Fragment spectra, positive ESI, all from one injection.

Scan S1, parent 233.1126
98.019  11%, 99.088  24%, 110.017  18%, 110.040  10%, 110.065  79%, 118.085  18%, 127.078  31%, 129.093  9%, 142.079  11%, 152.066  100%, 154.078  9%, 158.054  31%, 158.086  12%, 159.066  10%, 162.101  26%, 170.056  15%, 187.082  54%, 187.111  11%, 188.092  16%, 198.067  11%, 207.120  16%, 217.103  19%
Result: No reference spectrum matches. No confident formula. Mass differences fit CH3NO to 188.092. By mass alone: 118.085 C5H12NO2+. Observed at 21 s.

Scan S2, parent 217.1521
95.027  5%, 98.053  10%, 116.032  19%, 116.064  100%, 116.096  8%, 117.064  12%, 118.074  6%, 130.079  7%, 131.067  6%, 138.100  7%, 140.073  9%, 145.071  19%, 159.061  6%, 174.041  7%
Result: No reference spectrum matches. No confident formula. By mass alone: 117.064 C4H9N2O2+, 116.032 C4H6NO3+. Observed at 30 s.

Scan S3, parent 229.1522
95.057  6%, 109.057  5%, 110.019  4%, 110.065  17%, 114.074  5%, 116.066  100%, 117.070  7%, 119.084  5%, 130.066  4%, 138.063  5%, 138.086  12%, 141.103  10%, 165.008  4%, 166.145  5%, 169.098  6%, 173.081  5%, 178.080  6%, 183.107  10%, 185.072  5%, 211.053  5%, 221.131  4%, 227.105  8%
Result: Ion formula probably C11H21N2O3+. A better scan would help confirm this. Much of the strong signal is not assigned to this ion. Observed at 51 s.

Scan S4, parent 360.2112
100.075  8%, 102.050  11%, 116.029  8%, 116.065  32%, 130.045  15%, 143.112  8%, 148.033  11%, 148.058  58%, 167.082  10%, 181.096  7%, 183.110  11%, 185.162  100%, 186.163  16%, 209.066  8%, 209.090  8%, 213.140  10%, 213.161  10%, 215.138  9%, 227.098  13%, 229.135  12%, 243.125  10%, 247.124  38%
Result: Ion formula probably C16H30N3O6+. Much of the strong signal is not assigned to this ion. Observed at 55 s.

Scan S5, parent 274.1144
104.054  7%, 108.045  5% C6H6NO+, 130.027  5%, 130.063  8%, 143.072  14%, 144.076  100% C5H10N3O2+, 144.189  6%, 145.044  7%, 145.079  18%, 146.060  6% C9H8NO+, 154.063  17%, 158.057  10% C5H8N3O3+, 165.083  6%, 170.017  6%, 171.092  17% C11H11N2+, 175.043  5%, 175.083  8%, 182.051  18%, 188.069  14% C11H10NO2+ loss of C3H6N2O, 190.856  5%, 196.053  6%, 230.092  6% C12H12N3O2+ loss of C2H4O
Result: Ion formula probably C14H16N3O3+. A better scan would help confirm this. Observed at 102 s.

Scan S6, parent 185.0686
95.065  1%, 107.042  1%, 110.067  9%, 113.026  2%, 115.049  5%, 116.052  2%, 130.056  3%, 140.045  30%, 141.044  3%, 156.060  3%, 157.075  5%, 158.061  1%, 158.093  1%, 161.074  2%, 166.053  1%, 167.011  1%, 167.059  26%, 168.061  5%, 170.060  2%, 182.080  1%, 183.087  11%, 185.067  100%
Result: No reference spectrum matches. No confident formula. Mass differences fit H2O to 167.059, CO to 157.075. Observed at 171 s.

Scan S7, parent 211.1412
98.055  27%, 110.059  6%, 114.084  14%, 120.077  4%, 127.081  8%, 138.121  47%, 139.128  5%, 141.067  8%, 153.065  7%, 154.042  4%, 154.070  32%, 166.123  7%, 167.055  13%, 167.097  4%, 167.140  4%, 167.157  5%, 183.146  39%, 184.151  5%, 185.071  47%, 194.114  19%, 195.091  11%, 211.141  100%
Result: Composition C11H19N2O2+; not identified further. A better scan would help confirm this. Much of the strong signal is not assigned to this ion. Observed at 172 s.

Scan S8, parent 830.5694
135.110  8%, 146.979  73%, 167.050  10% C12H7O+, 184.070  100%, 185.074  9%, 204.088  10%, 325.200  7%, 326.186  7%, 341.301  14% C21H41O3+, 355.061  9%, 366.139  6%, 487.232  7%, 501.320  7%, 553.257  12%, 554.241  7%, 625.504  8%, 647.498  55%, 648.493  28%, 649.530  10%, 771.492  44% C43H73NaO8P+ loss of C3H9N, 772.478  20%, 830.564  35% C46H82NNaO8P+ precursor
Result: Ion formula probably C46H82NNaO8P+. Class: Glycerophospholipids. A better scan would help confirm this. Observed at 440 s.

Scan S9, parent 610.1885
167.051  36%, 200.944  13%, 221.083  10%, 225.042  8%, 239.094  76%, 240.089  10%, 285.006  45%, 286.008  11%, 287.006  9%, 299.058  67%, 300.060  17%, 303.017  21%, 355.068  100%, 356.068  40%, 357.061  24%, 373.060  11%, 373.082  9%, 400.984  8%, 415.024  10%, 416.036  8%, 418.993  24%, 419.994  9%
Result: Reads as siloxane background ion. Observed at 581 s.

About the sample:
Source given for the study: animalia
Mass spectrometer: maXis
Preparation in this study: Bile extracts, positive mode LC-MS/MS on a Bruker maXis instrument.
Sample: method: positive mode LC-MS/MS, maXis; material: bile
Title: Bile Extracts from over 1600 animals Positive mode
Tags: Bile Acids, Animals, Bile Salts
MassIVE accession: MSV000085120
